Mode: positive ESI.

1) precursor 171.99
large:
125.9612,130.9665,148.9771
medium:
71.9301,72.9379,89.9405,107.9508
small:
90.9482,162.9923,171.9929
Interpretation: Reads as inorganic or metal-containing ion. Confidence 0.80. Retention time: 3.5 min.

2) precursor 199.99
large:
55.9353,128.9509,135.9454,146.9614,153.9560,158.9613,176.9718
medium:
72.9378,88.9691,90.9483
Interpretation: Reads as inorganic or metal-containing ion. Confidence 0.80. Retention time: 3.5 min.

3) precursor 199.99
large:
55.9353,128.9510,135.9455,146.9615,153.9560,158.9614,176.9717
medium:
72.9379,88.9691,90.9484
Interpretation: Reads as inorganic or metal-containing ion. Confidence 0.80. Retention time: 3.5 min.

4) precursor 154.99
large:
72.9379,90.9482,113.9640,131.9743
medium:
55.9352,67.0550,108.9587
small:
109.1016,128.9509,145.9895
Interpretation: Reads as inorganic or metal-containing ion. Confidence 0.80. Retention time: 3.3 min.

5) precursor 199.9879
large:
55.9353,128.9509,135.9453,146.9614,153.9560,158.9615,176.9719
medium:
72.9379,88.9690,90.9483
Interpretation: Reads as inorganic or metal-containing ion. Confidence 0.80. Retention time: 3.3 min.

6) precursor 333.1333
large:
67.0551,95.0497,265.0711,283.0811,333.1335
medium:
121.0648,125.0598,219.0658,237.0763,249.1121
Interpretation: Low-mass fragments fit 125.0598 C7H9O2+, 121.0648 C8H9O+, 95.0497 C6H7O+. Retention time: 3.4 min.

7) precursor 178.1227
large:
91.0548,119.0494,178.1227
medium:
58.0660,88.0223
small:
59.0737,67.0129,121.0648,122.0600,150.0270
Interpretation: Low-mass fragments fit 121.0648 C8H9O+, 91.0548 C7H7+. Retention time: 3.3 min.

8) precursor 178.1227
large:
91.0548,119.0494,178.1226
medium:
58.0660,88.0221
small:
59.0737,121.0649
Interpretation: Low-mass fragments fit 121.0649 C8H9O+, 91.0548 C7H7+. Retention time: 3.4 min.

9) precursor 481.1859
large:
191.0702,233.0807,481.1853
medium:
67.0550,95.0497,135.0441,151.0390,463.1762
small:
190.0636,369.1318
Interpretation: Low-mass fragments fit 151.0390 C8H7O3+, 95.0497 C6H7O+. Retention time: 3.5 min.

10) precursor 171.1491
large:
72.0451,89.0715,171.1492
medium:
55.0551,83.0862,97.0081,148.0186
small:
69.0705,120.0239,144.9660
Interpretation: Low-mass fragments fit 89.0715 C3H9N2O+, 83.0862 C6H11+. Retention time: 3.4 min.

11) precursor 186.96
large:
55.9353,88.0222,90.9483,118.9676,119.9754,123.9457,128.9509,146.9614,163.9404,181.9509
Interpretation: Reads as inorganic or metal-containing ion. Confidence 0.80. Retention time: 3.3 min.

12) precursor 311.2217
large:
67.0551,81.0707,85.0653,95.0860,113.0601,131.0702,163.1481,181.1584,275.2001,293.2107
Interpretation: Low-mass fragments fit 163.1481 C12H19+, 131.0702 C6H11O3+, 113.0601 C6H9O2+, 95.0860 C7H11+, 85.0653 C5H9O+. Retention time: 3.5 min.

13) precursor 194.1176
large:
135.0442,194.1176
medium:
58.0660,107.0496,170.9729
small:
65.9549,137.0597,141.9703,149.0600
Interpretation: Low-mass fragments fit 107.0496 C7H7O+. Retention time: 3.5 min.

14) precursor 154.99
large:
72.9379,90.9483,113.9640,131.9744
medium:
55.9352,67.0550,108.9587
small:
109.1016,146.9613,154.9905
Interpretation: Reads as inorganic or metal-containing ion. Confidence 0.80. Retention time: 3.5 min.

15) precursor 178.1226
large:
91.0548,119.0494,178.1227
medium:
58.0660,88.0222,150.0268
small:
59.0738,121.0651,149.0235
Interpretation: Low-mass fragments fit 121.0651 C8H9O+, 91.0548 C7H7+. Retention time: 3.5 min.

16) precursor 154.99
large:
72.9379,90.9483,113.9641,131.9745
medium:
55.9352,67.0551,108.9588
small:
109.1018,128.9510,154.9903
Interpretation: Reads as inorganic or metal-containing ion. Confidence 0.80. Retention time: 3.4 min.

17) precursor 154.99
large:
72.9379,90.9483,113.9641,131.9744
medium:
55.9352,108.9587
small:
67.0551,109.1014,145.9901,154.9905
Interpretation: Reads as inorganic or metal-containing ion. Confidence 0.80. Retention time: 3.5 min.

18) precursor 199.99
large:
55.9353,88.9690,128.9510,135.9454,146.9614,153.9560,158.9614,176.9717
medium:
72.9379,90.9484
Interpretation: Reads as inorganic or metal-containing ion. Confidence 0.80. Retention time: 3.4 min.

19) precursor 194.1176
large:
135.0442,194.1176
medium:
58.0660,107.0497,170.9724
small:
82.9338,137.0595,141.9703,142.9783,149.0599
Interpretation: Low-mass fragments fit 107.0497 C7H7O+. Retention time: 3.4 min.

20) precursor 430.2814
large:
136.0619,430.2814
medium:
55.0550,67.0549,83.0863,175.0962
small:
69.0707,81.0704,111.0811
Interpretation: Low-mass fragments fit 136.0619 C5H6N5+. Retention time: 3.5 min.

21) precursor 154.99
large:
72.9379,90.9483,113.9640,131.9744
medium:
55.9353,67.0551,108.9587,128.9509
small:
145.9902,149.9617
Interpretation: Reads as inorganic or metal-containing ion. Confidence 0.80. Retention time: 3.4 min.

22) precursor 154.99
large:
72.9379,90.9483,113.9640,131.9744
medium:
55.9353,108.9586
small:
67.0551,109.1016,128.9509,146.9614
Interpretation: Reads as inorganic or metal-containing ion. Confidence 0.80. Retention time: 3.5 min.

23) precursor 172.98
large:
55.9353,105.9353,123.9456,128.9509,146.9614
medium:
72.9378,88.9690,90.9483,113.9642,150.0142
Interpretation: Reads as inorganic or metal-containing ion. Confidence 0.80. Retention time: 3.5 min.

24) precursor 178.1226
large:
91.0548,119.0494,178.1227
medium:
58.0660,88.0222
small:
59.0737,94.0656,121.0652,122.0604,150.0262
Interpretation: Low-mass fragments fit 122.0604 C7H8NO+, 121.0652 C8H9O+, 91.0548 C7H7+. Retention time: 3.4 min.

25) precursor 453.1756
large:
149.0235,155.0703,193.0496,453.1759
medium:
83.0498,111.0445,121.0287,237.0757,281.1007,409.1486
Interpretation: Low-mass fragments fit 155.0703 C8H11O3+, 111.0445 C6H7O2+, 83.0498 C5H7O+. Retention time: 3.4 min.

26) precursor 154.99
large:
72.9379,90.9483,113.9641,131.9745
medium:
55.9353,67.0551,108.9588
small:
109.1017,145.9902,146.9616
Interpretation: Reads as inorganic or metal-containing ion. Confidence 0.80. Retention time: 3.4 min.

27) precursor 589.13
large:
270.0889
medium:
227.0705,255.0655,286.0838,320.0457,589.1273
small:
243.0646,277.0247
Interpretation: Unassigned. Retention time: 3.4 min.

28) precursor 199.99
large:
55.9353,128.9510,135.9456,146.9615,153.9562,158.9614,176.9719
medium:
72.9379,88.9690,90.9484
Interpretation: Reads as inorganic or metal-containing ion. Confidence 0.80. Retention time: 3.4 min.

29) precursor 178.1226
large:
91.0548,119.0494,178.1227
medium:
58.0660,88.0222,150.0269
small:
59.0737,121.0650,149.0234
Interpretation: Low-mass fragments fit 121.0650 C8H9O+, 91.0548 C7H7+. Retention time: 3.5 min.

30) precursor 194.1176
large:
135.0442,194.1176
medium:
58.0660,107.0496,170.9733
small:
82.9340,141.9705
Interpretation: Low-mass fragments fit 107.0496 C7H7O+. Retention time: 3.3 min.

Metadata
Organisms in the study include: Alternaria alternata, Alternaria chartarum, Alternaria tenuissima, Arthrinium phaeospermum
MS platform: Q Exactive Plus
Preparation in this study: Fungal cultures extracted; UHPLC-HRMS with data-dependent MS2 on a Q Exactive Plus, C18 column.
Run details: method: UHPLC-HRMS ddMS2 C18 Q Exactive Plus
Study: environmental fungi dataset 01
Accession: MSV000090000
